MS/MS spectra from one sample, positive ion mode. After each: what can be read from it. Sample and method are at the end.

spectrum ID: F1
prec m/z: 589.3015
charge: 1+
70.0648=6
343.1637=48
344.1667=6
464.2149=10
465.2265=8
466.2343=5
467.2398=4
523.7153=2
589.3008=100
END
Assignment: Tentatively C=CC1=C(C)C(CC2=NC(=Cc3[nH]c(CC4NC(=O)C(C)=C4CC)c(C)c3CCC(=O)O)C(CCC(=O)O)=C2C)NC1=O (C33H40N4O6, [M+H]+). Class: Tetrapyrroles and derivatives.
Peaks:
  m/z 70.0648 C4H8N+
  m/z 343.1637 C19H23N2O4+
  m/z 464.2149 C26H30N3O5+ (C7H11NO lost)
  m/z 465.2265 C28H33O6+ (C5H8N4 lost)
  m/z 589.3008 precursor
Candidates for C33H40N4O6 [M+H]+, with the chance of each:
  C=CC1=C(C)C(CC2=NC(=Cc3[nH]c(CC4NC(=O)C(C)=C4CC)c(C)c3CCC(=O)O)C(CCC(=O)O)=C2C)NC1=O, p=64%
  not listed, p=36%

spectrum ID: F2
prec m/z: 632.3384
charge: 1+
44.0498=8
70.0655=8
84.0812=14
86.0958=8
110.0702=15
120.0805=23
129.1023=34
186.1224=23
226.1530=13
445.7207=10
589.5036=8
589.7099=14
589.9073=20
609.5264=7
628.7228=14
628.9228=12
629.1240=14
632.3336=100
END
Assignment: By mass alone: 129.1023 C6H13N2O+, 120.0805 C8H10N+, 86.0958 C5H12N+, 84.0812 C5H10N+, 70.0655 C4H8N+, 44.0498 C2H6N+.

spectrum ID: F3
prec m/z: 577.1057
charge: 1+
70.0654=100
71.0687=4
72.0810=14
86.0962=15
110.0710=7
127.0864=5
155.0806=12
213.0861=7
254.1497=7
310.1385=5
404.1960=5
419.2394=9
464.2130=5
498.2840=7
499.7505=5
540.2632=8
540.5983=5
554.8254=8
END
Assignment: By mass alone: 110.0710 C5H8N3+, 86.0962 C5H12N+, 72.0810 C4H10N+, 70.0654 C4H8N+.

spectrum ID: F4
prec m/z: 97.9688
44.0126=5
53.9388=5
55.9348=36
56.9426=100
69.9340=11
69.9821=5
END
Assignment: Likely inorganic or metal-containing ion.

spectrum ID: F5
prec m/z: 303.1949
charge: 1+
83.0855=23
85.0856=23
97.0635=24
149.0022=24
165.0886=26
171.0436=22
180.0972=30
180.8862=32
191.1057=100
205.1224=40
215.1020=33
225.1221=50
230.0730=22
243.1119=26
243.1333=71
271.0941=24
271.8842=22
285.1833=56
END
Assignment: Composition C19H27O3+; not identified further. Some main peaks are unassigned, so the spectrum may be mixed.

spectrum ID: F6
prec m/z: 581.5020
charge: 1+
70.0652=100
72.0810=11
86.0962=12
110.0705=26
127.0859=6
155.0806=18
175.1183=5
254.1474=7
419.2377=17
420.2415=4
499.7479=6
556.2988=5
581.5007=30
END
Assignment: By mass alone: 110.0705 C5H8N3+, 86.0962 C5H12N+, 72.0810 C4H10N+, 70.0652 C4H8N+.

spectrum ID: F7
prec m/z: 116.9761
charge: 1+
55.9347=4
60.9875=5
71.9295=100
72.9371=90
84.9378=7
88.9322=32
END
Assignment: Likely inorganic or metal-containing ion.

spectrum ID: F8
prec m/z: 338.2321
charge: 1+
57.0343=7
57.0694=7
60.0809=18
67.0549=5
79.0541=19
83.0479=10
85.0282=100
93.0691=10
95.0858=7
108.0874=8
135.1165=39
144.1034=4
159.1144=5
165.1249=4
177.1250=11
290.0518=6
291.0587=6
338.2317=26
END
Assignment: Likely formula C19H31NO4 ([M+H]+, ion C19H32NO4+).
Peaks:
  m/z 57.0343 C3H5O+
  m/z 57.0694 C4H9+
  m/z 60.0809 C3H10N+
  m/z 67.0549 C5H7+
  m/z 79.0541 C6H7+
  m/z 85.0282 C4H5O2+
  m/z 93.0691 C7H9+
  m/z 95.0858 C7H11+
  m/z 135.1165 C10H15+
  m/z 338.2317 precursor

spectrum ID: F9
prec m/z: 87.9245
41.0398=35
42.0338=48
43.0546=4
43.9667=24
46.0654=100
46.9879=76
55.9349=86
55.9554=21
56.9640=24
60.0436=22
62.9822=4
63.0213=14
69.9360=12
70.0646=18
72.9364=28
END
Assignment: No annotation.

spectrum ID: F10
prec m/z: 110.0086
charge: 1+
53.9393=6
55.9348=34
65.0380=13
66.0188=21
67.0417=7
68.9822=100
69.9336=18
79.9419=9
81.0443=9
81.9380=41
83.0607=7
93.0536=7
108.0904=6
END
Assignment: Likely inorganic or metal-containing ion.

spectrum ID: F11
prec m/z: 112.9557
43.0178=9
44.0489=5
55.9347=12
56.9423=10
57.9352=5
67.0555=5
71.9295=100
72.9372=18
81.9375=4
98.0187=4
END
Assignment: Likely inorganic or metal-containing ion.

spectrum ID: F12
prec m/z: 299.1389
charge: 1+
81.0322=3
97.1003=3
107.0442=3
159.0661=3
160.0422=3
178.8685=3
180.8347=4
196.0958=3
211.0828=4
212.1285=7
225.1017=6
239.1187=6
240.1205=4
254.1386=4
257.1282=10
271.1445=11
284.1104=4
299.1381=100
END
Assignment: Likely formula C17H18N2O3 ([M+H]+, ion C17H19N2O3+).

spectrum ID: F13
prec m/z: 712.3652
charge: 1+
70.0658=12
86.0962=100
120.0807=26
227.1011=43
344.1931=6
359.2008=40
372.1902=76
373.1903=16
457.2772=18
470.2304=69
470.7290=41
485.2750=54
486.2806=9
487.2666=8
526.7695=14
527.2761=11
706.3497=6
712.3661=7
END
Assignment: By mass alone: 120.0807 C8H10N+, 86.0962 C5H12N+.

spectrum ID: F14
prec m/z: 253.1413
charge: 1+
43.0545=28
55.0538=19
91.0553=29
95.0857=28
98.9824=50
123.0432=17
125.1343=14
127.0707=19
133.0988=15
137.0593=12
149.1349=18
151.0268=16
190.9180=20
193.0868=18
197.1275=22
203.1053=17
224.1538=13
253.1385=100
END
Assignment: By mass alone: 95.0857 C7H11+, 55.0538 C4H7+, 43.0545 C3H7+.

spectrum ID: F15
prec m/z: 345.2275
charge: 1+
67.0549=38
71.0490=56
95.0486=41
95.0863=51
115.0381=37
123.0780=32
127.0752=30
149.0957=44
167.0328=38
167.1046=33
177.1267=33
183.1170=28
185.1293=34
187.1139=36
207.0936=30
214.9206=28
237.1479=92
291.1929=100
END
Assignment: By mass alone: 127.0752 C7H11O2+, 115.0381 C5H7O3+, 71.0490 C4H7O+.

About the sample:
Organism or sample type: Homo sapiens
Mass spectrometer: 6545 Q-TOF LC/MS
Dataset: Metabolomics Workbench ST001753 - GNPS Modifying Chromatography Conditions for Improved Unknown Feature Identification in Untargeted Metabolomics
